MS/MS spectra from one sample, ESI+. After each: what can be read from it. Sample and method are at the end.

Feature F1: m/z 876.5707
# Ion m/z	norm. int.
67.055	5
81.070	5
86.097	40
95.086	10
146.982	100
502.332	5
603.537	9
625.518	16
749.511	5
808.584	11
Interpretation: By mass alone: 95.086 C7H11+, 86.097 C5H12N+, 81.070 C6H9+. Commonly read as 86.097 (leucine or isoleucine immonium), though other structures fit. Eluted at 8.2 min.

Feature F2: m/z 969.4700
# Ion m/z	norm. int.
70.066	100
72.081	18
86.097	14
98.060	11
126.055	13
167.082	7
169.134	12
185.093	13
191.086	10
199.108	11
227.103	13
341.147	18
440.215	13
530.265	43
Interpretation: By mass alone: 86.097 C5H12N+, 72.081 C4H10N+, 70.066 C4H8N+. Commonly read as 70.066 (proline immonium), though other structures fit. Eluted at 2.8 min.

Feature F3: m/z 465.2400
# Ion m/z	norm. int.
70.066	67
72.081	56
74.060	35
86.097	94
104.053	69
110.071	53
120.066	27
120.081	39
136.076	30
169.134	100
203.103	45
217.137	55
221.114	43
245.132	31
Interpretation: By mass alone: 169.134 C9H17N2O+, 86.097 C5H12N+, 70.066 C4H8N+. Commonly read as 86.097 (leucine or isoleucine immonium), 70.066 (proline immonium), though other structures fit. Eluted at 0.6 min.

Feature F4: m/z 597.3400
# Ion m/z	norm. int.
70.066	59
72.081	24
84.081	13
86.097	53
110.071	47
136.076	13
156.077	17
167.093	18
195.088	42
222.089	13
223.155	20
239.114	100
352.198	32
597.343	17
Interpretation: Main product ions: 352.198 C16H26N5O4+, 239.114 C10H15N4O3+, 195.088 C8H11N4O2+, 110.071 C5H8N3+, 86.097 C5H12N+, 70.066 C4H8N+. Best ion formula, uncertain: C31H45N6O6+. Eluted at 2.4 min.

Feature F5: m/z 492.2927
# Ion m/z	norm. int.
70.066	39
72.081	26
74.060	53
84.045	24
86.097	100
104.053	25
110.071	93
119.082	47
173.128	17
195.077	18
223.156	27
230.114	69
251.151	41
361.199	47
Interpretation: Best ion formula, uncertain: C23H38N7O5+. This ion alone may not settle the call. Eluted at 2.2 min.

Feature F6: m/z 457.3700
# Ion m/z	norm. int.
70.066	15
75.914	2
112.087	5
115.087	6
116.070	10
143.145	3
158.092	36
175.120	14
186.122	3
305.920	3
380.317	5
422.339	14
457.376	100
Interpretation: By mass alone: 158.092 C6H12N3O2+, 116.070 C5H10NO2+, 70.066 C4H8N+. Commonly read as 70.066 (proline immonium), though other structures fit. Eluted at 5.2 min.

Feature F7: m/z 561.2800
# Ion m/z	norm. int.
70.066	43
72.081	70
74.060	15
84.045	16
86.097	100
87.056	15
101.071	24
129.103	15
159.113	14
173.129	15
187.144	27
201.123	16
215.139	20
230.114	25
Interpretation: By mass alone: 86.097 C5H12N+, 72.081 C4H10N+, 70.066 C4H8N+. Commonly read as 86.097 (leucine or isoleucine immonium), 70.066 (proline immonium), though other structures fit. Eluted at 2.0 min.

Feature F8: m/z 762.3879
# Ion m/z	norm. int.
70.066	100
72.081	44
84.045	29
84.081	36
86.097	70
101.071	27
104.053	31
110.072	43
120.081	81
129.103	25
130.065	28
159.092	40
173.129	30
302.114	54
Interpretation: By mass alone: 120.081 C8H10N+, 86.097 C5H12N+, 70.066 C4H8N+. Commonly read as 120.081 (phenylalanine immonium), 86.097 (leucine or isoleucine immonium), 70.066 (proline immonium), though other structures fit. Eluted at 3.9 min.

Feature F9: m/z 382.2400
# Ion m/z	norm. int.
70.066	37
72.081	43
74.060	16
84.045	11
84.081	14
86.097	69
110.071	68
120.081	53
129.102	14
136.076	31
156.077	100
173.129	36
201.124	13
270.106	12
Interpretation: By mass alone: 156.077 C6H10N3O2+, 110.071 C5H8N3+, 86.097 C5H12N+. Commonly read as 110.071 (histidine immonium), 86.097 (leucine or isoleucine immonium), though other structures fit. Eluted at 0.6 min.

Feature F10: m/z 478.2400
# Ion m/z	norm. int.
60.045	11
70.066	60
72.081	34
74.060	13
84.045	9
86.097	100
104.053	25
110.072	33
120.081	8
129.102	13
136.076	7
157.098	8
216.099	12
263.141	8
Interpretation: By mass alone: 86.097 C5H12N+, 72.081 C4H10N+, 70.066 C4H8N+. Commonly read as 86.097 (leucine or isoleucine immonium), 70.066 (proline immonium), though other structures fit. Formula candidates: C20H36N3O10+ 0.27. Eluted at 1.9 min.

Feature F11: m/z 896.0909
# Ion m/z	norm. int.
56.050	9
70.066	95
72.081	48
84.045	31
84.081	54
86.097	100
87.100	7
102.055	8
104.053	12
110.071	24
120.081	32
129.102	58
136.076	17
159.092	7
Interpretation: By mass alone: 86.097 C5H12N+, 84.081 C5H10N+, 70.066 C4H8N+. Commonly read as 86.097 (leucine or isoleucine immonium), 84.081 (lysine or pipecolate immonium), 70.066 (proline immonium), though other structures fit. Eluted at 4.3 min.

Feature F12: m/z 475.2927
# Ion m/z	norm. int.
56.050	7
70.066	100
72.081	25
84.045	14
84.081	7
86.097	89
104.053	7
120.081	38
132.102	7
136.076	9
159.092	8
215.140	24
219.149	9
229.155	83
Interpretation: By mass alone: 120.081 C8H10N+, 86.097 C5H12N+, 70.066 C4H8N+. Commonly read as 120.081 (phenylalanine immonium), 86.097 (leucine or isoleucine immonium), 70.066 (proline immonium), though other structures fit. Eluted at 3.2 min.

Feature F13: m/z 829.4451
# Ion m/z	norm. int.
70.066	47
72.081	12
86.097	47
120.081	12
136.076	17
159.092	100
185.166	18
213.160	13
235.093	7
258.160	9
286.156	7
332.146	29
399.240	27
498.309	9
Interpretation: By mass alone: 159.092 C10H11N2+, 86.097 C5H12N+, 70.066 C4H8N+. Commonly read as 159.092 (tryptophan immonium), 86.097 (leucine or isoleucine immonium), 70.066 (proline immonium), though other structures fit. Eluted at 3.3 min.

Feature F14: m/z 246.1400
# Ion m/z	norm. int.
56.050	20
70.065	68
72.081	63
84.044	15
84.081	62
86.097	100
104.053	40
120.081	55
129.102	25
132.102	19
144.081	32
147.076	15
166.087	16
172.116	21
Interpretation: No confident match or formula. Eluted at 0.9 min.

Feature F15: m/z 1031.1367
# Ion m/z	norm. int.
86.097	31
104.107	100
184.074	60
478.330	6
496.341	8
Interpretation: By mass alone: 104.107 C5H14NO+, 86.097 C5H12N+. Commonly read as 104.107 (choline), though other structures fit. Eluted at 6.2 min.

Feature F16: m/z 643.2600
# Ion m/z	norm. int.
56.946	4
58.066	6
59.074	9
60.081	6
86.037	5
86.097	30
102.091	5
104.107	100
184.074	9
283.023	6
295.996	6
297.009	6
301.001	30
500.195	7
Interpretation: By mass alone: 104.107 C5H14NO+, 86.097 C5H12N+, 60.081 C3H10N+. Commonly read as 104.107 (choline), though other structures fit. Eluted at 6.0 min.

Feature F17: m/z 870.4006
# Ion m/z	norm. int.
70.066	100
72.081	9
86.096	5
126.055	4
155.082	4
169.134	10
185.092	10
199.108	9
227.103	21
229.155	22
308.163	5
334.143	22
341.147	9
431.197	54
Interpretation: By mass alone: 169.134 C9H17N2O+, 72.081 C4H10N+, 70.066 C4H8N+. Commonly read as 70.066 (proline immonium), though other structures fit. Eluted at 2.5 min.

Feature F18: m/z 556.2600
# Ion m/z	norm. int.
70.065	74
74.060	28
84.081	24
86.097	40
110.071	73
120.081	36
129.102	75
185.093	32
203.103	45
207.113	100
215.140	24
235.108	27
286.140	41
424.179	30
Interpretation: Tentatively CC(O)C(NC(=O)C(NC(=O)C(NC(=O)C(Cc1ccccc1)NC(=O)C(N)CO)C(C)O)C(C)O)C(=O)O or a related isomer (C24H37N5O10, [M+H]+). Eluted at 0.6 min.
Chance of each structure for C24H37N5O10 [M+H]+: CC(O)C(NC(=O)C(NC(=O)C(NC(=O)C(Cc1ccccc1)NC(=O)C(N)CO)C(C)O)C(C)O)C(=O)O: 0.31; CC(NC(=O)C(N)Cc1ccc(O)cc1)C(=O)NC(C(=O)NC(C(=O)NC(C(=O)O)C(C)O)C(C)O)C(C)O (in silico): 0.04; none of these: 0.65

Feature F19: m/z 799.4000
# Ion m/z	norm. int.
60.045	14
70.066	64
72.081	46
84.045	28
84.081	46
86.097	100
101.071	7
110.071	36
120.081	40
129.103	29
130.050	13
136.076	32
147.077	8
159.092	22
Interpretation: By mass alone: 86.097 C5H12N+, 84.081 C5H10N+, 70.066 C4H8N+. Commonly read as 86.097 (leucine or isoleucine immonium), 84.081 (lysine or pipecolate immonium), 70.066 (proline immonium), though other structures fit. Eluted at 4.4 min.

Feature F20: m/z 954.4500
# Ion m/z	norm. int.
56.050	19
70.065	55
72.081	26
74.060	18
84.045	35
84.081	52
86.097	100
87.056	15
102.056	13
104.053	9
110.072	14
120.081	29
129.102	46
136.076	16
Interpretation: By mass alone: 86.097 C5H12N+, 84.081 C5H10N+, 70.065 C4H8N+. Commonly read as 86.097 (leucine or isoleucine immonium), 84.081 (lysine or pipecolate immonium), 70.065 (proline immonium), though other structures fit. Eluted at 4.2 min.

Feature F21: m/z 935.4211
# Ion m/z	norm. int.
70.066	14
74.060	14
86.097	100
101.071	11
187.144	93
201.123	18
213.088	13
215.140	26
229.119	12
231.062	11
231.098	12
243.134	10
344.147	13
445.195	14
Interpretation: By mass alone: 86.097 C5H12N+, 74.060 C3H8NO+, 70.066 C4H8N+. Commonly read as 86.097 (leucine or isoleucine immonium), though other structures fit. Eluted at 2.6 min.

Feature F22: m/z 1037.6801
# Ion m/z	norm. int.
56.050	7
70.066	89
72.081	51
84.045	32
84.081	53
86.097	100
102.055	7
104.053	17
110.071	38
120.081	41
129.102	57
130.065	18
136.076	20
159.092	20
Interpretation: By mass alone: 86.097 C5H12N+, 84.081 C5H10N+, 70.066 C4H8N+. Commonly read as 86.097 (leucine or isoleucine immonium), 84.081 (lysine or pipecolate immonium), 70.066 (proline immonium), though other structures fit. Eluted at 4.6 min.

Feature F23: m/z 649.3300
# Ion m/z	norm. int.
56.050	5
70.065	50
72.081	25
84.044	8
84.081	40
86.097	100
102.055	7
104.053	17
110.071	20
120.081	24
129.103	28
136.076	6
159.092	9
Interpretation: Best ion formula, uncertain: C29H45N8O9+. This spectrum alone may not be enough to confirm it. Eluted at 4.2 min.

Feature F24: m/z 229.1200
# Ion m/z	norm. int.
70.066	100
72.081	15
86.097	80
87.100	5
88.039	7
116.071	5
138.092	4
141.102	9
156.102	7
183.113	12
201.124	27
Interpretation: Best ion formula, uncertain: C11H13N6+. Possibly formed in the source. Eluted at 2.1 min.

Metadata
Organism or sample type: Mus musculus
Mass spectrometer: Q Exactive
Study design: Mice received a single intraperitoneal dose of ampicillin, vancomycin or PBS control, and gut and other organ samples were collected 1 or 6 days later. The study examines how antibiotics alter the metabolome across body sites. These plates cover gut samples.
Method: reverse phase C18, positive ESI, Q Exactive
Extract: methanol-water (1:1)
Data set: ABX 3D Mouse Plates 1-16
